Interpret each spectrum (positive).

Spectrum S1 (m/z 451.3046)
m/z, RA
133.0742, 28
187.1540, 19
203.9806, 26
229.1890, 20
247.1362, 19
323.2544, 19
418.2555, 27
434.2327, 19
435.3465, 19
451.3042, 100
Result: Best ion formula, uncertain: C24H44NaO6+. This ion alone may not settle the call. Some main peaks are unassigned, so the spectrum may be mixed. Elutes at 7.3 min.

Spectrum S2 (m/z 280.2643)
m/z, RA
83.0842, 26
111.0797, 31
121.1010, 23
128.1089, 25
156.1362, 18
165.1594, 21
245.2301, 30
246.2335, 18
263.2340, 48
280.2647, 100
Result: Peaks explained: 121.1010 C9H13+, 111.0797 C7H11O+. Best ion formula, uncertain: C18H34NO+. Elutes at 7.0 min.

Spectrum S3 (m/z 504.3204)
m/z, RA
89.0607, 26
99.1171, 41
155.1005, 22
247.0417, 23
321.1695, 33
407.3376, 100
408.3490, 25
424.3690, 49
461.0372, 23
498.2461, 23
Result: Low-mass fragments fit 99.1171 C7H15+. Elutes at 6.4 min.

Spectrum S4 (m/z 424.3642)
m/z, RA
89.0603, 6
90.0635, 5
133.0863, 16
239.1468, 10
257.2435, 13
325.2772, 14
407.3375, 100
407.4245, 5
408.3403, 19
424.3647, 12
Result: Neutral losses: NH3 to 407.3375. Tentatively Laureth-5, CCCCCCCCCCCCOCCOCCOCCOCCOCCO or a related isomer (C22H46O6, [M+NH4]+). Likely class: Organooxygen compounds. Estimated probability 0.63. Elutes at 6.9 min.
Candidates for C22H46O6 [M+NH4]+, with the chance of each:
Laureth-5, CCCCCCCCCCCCOCCOCCOCCOCCOCCO: 0.63
other: 0.37

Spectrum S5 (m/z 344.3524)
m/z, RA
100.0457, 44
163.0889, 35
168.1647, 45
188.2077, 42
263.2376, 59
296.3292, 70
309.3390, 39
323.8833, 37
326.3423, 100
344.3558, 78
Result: Neutral losses: H2O to 326.3423. Elutes at 6.8 min.

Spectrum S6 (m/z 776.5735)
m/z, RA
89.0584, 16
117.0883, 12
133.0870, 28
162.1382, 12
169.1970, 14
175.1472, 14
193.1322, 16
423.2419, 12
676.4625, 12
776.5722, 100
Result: Best ion formula, uncertain: C38H82NO14+. This spectrum alone may not be enough to confirm it. Elutes at 6.8 min.

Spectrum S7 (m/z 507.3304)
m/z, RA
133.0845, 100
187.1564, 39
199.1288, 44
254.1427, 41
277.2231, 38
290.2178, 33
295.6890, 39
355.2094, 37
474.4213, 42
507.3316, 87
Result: Best ion formula, uncertain: C27H48NaO7+. This ion alone may not settle the call. Some main peaks are unassigned, so the spectrum may be mixed. Elutes at 6.7 min.

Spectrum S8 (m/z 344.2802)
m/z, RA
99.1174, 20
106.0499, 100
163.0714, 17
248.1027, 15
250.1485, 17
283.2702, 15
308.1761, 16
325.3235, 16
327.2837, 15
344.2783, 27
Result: Fragments: 106.0499 C3H8NO3+, 99.1174 C7H15+. Composition C19H38NO4+; not identified further. Some main peaks are unassigned, so the spectrum may be mixed. Elutes at 6.7 min.

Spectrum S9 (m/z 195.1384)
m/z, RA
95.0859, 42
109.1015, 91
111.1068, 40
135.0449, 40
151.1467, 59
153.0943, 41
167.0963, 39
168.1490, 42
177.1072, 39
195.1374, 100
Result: Fragment formulas: 109.1015 C8H13+, 95.0859 C7H11+. Best ion formula, uncertain: C12H19O2+. Some main peaks are unassigned, so the spectrum may be mixed. Elutes at 5.1 min.

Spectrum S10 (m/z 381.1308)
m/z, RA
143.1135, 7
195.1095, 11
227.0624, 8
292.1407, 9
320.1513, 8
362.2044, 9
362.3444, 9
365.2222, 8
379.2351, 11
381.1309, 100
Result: Best ion formula, uncertain: C20H22NaO6+. This ion alone may not settle the call. Elutes at 5.6 min.

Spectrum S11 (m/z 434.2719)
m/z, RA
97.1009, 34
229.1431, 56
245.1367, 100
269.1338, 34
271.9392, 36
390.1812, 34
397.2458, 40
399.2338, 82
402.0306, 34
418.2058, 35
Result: Neutral losses: H2O + NH3 to 399.2338. Low-mass fragments fit 97.1009 C7H13+. Elutes at 4.8 min.

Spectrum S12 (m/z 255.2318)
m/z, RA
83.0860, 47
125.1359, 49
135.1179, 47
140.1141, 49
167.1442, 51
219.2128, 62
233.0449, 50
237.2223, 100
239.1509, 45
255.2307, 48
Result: Composition C16H31O2+; not identified further. Some main peaks are unassigned, so the spectrum may be mixed. Elutes at 6.2 min.

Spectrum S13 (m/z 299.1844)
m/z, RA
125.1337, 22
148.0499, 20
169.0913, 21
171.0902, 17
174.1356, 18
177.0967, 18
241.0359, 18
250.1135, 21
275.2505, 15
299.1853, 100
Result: Low-mass fragments fit 148.0499 C7H6N3O+. Elutes at 4.8 min.

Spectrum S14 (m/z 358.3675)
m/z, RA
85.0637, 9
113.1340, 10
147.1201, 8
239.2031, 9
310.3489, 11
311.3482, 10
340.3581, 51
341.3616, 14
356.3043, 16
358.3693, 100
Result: Best ion formula, uncertain: C22H48NO2+. Elutes at 7.1 min.

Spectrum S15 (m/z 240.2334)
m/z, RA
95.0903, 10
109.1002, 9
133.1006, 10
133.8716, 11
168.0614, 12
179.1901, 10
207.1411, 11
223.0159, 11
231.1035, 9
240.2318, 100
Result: Best ion formula, uncertain: C15H30NO+. Possibly formed in the source. Elutes at 4.8 min.

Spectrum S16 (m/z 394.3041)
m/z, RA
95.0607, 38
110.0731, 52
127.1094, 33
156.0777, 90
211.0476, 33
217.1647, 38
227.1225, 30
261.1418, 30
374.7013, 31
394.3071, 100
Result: Low-mass fragments fit 95.0607 C5H7N2+. Elutes at 5.8 min.

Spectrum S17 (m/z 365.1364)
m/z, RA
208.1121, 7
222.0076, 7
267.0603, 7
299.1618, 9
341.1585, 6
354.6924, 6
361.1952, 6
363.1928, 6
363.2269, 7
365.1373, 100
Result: Composition C20H22NaO5+; not identified further. This ion alone may not settle the call. Elutes at 6.3 min.

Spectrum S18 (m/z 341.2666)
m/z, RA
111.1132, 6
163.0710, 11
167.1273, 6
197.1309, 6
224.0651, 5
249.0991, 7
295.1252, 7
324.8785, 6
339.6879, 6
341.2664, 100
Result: Composition C18H38NaO4+; not identified further. This ion alone may not settle the call. Elutes at 6.9 min.

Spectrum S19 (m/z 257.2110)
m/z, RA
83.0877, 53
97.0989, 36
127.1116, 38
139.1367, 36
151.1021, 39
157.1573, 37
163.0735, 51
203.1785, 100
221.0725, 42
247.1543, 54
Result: Neutral losses: 3 H2O to 203.1785. Fragment formulas: 203.1785 C15H23+, 127.1116 C8H15O+. Best ion formula, uncertain: C15H29O3+. Some main peaks are unassigned, so the spectrum may be mixed. Elutes at 5.8 min.

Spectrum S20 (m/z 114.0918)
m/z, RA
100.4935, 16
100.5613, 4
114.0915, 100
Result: Best ion formula, uncertain: C6H12NO+. A better scan would help confirm this. Elutes at 6.4 min.

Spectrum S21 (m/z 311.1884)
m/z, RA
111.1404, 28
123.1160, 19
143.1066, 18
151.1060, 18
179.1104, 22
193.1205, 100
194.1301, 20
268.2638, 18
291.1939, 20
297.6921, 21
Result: Unknown. Elutes at 6.0 min.

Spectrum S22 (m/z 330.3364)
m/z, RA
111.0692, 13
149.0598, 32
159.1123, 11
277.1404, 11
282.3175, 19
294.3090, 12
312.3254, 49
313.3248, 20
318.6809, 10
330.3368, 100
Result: Neutral losses: H2O to 312.3254. Best ion formula, uncertain: C20H44NO2+. Elutes at 6.4 min.

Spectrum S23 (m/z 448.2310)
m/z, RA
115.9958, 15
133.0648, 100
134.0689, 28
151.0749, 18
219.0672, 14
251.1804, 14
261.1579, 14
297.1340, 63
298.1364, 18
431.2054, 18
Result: Unassigned. Elutes at 5.1 min.

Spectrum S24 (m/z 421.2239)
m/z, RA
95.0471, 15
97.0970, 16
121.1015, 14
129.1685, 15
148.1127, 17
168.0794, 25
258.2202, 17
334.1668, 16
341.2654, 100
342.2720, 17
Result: Neutral losses: SO3 to 341.2654. Low-mass fragments fit 148.1127 C10H14N+, 121.1015 C9H13+. Elutes at 6.3 min.

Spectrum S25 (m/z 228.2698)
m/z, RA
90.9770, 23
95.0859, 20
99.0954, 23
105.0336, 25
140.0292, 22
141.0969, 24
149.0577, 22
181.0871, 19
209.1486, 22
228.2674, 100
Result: Best ion formula, uncertain: C15H34N+. A better scan would help confirm this. Some main peaks are unassigned, so the spectrum may be mixed. Elutes at 5.3 min.

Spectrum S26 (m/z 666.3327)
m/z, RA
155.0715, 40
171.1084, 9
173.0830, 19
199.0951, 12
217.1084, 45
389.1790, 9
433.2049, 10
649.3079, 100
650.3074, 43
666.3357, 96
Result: Composition C30H52NO15+; not identified further. A better scan would help confirm this. Elutes at 5.0 min.

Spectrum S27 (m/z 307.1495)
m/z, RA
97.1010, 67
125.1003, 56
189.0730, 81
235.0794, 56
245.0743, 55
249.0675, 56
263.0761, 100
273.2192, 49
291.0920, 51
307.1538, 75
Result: Low-mass fragments fit 97.1010 C7H13+. Elutes at 5.3 min.

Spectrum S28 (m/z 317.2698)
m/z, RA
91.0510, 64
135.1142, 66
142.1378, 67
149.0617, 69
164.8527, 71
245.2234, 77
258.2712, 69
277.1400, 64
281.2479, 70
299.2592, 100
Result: Neutral losses: H2O to 299.2592, 2 H2O to 281.2479. Fragment formulas: 299.2592 C18H35O3+, 281.2479 C18H33O2+. Best ion formula, uncertain: C18H37O4+. Some main peaks are unassigned, so the spectrum may be mixed. Elutes at 5.7 min.

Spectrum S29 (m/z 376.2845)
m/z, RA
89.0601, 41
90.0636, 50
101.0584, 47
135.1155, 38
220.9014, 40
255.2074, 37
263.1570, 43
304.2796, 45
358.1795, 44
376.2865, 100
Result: Best ion formula, uncertain: C23H38NO3+. Some main peaks are unassigned, so the spectrum may be mixed. Elutes at 7.1 min.

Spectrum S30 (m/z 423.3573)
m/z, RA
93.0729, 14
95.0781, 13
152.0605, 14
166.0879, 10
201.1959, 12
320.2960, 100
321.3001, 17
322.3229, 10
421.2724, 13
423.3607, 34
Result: No annotation. Elutes at 5.8 min.

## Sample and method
Organism or sample type: Homo sapiens
Mass spectrometer: maXis
Sample: material: skin swab; extract: ethanol-water (1:1); method: C18 reverse phase, ESI positive, maXis; clinical group: healthy
Study: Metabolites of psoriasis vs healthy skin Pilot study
